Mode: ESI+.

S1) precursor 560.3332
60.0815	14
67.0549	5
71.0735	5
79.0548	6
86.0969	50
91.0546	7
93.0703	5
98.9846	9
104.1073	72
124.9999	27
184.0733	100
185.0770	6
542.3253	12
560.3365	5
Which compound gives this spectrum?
C28H51NO8P+; most likely C28H50NO8P as [M+H]+. No structure assigned. Estimated probability 0.98. Eluted at 162 s.
Annotated peaks: 560.3365: C28H51NO8P+ precursor; 542.3253: C28H49NO7P+ (H2O lost); 184.0733: C5H15NO4P+; 124.9999: C2H6O4P+; 104.1073: C5H14NO+; 98.9846: H4O4P+; 93.0703: C7H9+; 91.0546: C7H7+; 86.0969: C5H12N+; 79.0548: C6H7+; 67.0549: C5H7+; 60.0815: C3H10N+

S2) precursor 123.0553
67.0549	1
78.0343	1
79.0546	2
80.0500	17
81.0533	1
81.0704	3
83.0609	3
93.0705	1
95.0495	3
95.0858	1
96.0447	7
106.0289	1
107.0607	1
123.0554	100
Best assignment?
Tentatively Nicotinamide, NC(=O)c1cccnc1 or a related isomer (C6H6N2O, [M+H]+). Class: Pyridines and derivatives. Estimated probability 0.66. Eluted at 162 s.
Possible structures for C6H6N2O [M+H]+ (probability): Nicotinamide, NC(=O)c1cccnc1 (42%); other (58%)
Annotated peaks: 123.0554: C6H7N2O+ precursor; 106.0289: C6H4NO+ (NH3 lost); 96.0447: C5H6NO+ (HCN lost); 80.0500: C5H6N+ (HNCO lost); 78.0343: C5H4N+ (CH3NO lost); 67.0549: C5H7+ (CN2O lost)

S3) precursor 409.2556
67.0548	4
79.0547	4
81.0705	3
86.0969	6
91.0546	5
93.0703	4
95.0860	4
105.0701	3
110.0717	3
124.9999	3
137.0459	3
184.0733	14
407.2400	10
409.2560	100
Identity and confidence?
Small ions: 110.0717 C5H8N3+, 105.0701 C8H9+, 95.0860 C7H11+, 93.0703 C7H9+, 91.0546 C7H7+, 86.0969 C5H12N+, 81.0705 C6H9+, 79.0547 C6H7+, 67.0548 C5H7+. No formula scored well. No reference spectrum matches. Eluted at 163 s.

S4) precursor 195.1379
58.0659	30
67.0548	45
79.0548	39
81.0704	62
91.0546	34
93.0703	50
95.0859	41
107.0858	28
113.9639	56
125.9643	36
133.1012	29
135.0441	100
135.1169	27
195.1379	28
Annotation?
Composition C12H19O2+; not identified further. Estimated probability 1.00. Eluted at 163 s.
Annotated peaks: 195.1379: C12H19O2+ precursor; 135.1169: C10H15+ (C2H4O2 lost); 133.1012: C10H13+ (C2H6O2 lost); 107.0858: C8H11+ (C4H8O2 lost); 95.0859: C7H11+; 93.0703: C7H9+; 91.0546: C7H7+; 81.0704: C6H9+; 79.0548: C6H7+; 67.0548: C5H7+

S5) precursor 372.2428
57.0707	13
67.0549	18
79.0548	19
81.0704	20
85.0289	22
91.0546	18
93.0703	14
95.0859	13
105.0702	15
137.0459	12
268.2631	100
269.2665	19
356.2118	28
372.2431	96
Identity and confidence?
Small ions: 105.0702 C8H9+, 95.0859 C7H11+, 93.0703 C7H9+, 91.0546 C7H7+, 85.0289 C4H5O2+, 81.0704 C6H9+, 79.0548 C6H7+, 67.0549 C5H7+, 57.0707 C4H9+. No formula scored well. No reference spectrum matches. Eluted at 163 s.

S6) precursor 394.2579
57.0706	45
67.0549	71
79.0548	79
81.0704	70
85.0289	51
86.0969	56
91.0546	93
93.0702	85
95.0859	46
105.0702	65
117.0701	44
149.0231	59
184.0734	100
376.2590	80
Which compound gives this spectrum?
Candidate ion formulas, none certain: C22H36NO5+ 0.84. Under C22H36NO5+: main product ions: 149.0231 C8H5O3+, 117.0701 C9H9+, 105.0702 C8H9+, 95.0859 C7H11+, 93.0702 C7H9+, 91.0546 C7H7+, 85.0289 C4H5O2+, 81.0704 C6H9+, 79.0548 C6H7+, 67.0549 C5H7+, 57.0706 C4H9+. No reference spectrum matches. Eluted at 164 s.

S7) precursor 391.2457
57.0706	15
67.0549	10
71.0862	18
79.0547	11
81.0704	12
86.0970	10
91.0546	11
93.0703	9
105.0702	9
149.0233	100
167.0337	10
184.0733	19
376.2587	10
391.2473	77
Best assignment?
Ion formula probably C21H36NaO5+. This ion alone may not settle the call. Estimated probability 0.67. Eluted at 164 s.
Annotated peaks: 391.2473: C21H36NaO5+ precursor; 184.0733: C9H12O4+•; 167.0337: C8H7O4+; 149.0233: C8H5O3+; 105.0702: C8H9+; 93.0703: C7H9+; 91.0546: C7H7+; 81.0704: C6H9+; 79.0547: C6H7+; 71.0862: C5H11+; 67.0549: C5H7+; 57.0706: C4H9+

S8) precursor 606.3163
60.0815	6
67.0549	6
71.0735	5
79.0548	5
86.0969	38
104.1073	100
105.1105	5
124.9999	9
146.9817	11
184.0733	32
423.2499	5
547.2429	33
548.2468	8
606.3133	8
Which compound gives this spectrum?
A weak lead: PC 22:5, C30H50NO8P, [M+Na]+. Estimated probability 0.55. Eluted at 164 s.
Annotated peaks: 606.3133: C30H50NNaO8P+ precursor; 547.2429: C27H41NaO8P+ (C3H9N lost); 146.9817: C2H5NaO4P+; 104.1073: C5H14NO+; 86.0969: C5H12N+; 79.0548: C6H7+; 67.0549: C5H7+; 60.0815: C3H10N+

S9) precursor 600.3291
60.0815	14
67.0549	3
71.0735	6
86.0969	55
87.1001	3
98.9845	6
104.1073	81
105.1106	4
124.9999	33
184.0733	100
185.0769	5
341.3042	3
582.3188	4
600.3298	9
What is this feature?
C30H51NO9P+; most likely C30H50NO9P as [M+H]+. No structure assigned. Estimated probability 0.74. Eluted at 165 s.
Annotated peaks: 600.3298: C30H51NO9P+ precursor; 582.3188: C30H49NO8P+ (H2O lost); 184.0733: C5H15NO4P+; 124.9999: C2H6O4P+; 104.1073: C5H14NO+; 98.9845: H4O4P+; 86.0969: C5H12N+; 60.0815: C3H10N+

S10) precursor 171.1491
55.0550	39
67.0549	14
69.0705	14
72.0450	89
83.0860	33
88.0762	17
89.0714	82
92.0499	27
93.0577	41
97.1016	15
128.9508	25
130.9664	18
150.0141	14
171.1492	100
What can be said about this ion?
C9H19N2O+; most likely C9H18N2O as [M+H]+. No structure assigned. Estimated probability 0.82. Eluted at 165 s.
Annotated peaks: 171.1492: C9H19N2O+ precursor; 97.1016: C7H13+ (C2H6N2O lost); 93.0577: C6H7N+•; 92.0499: C6H6N+ (C3H13NO lost); 89.0714: C3H9N2O+ (C6H10 lost); 88.0762: C4H10NO+ (C5H9N lost); 83.0860: C6H11+ (C3H8N2O lost); 72.0450: C3H6NO+ (C6H13N lost); 69.0705: C5H9+; 67.0549: C5H7+; 55.0550: C4H7+

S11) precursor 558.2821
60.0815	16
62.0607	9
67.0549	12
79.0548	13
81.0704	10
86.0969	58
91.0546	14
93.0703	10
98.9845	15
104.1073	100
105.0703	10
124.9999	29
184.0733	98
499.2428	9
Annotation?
Small ions: 105.0703 C8H9+, 104.1073 C5H14NO+, 93.0703 C7H9+, 91.0546 C7H7+, 86.0969 C5H12N+, 81.0704 C6H9+, 79.0548 C6H7+, 67.0549 C5H7+, 62.0607 C2H8NO+, 60.0815 C3H10N+. No formula scored well. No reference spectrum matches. Eluted at 165 s.

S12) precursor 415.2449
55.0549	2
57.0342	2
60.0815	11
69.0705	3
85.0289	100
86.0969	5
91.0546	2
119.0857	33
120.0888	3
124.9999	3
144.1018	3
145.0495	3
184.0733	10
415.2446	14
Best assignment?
Ion formula probably C23H36NaO5+. This ion alone may not settle the call. Estimated probability 0.73. Eluted at 166 s.
Annotated peaks: 415.2446: C23H36NaO5+ precursor; 184.0733: C9H12O4+•; 119.0857: C9H11+; 85.0289: C4H5O2+

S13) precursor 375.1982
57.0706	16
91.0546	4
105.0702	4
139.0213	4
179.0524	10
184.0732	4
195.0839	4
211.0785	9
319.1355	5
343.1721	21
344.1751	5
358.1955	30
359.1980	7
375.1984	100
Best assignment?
Probably not a sample metabolite as such: iron adduct ion, FeC18H38NOCl+. Estimated probability 0.62. Eluted at 166 s.

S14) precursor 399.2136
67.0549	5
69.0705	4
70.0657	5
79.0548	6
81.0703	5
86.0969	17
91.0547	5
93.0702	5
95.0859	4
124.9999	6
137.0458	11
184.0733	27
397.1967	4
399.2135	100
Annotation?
Small ions: 95.0859 C7H11+, 93.0702 C7H9+, 91.0547 C7H7+, 86.0969 C5H12N+, 81.0703 C6H9+, 79.0548 C6H7+, 70.0657 C4H8N+, 69.0705 C5H9+, 67.0549 C5H7+. No formula scored well. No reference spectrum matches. Eluted at 167 s.

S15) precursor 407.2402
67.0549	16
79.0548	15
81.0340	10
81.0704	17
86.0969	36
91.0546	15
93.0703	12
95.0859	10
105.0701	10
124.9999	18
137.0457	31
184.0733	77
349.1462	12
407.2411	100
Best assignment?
Small ions: 105.0701 C8H9+, 95.0859 C7H11+, 93.0703 C7H9+, 91.0546 C7H7+, 86.0969 C5H12N+, 81.0704 C6H9+, 81.0340 C5H5O+, 79.0548 C6H7+, 67.0549 C5H7+. No formula scored well. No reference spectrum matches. Eluted at 167 s.

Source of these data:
Organism or sample type: Mus musculus
Instrument: Q Exactive
Study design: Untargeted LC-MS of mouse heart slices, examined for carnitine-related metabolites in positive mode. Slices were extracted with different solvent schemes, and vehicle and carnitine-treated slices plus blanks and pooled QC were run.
This injection: material: heart slices; latitude and longitude as deposited: 35.19 N, 97.44 W; extract: methanol-water (1:1); method: C8 column, positive mode, Q Exactive
Title: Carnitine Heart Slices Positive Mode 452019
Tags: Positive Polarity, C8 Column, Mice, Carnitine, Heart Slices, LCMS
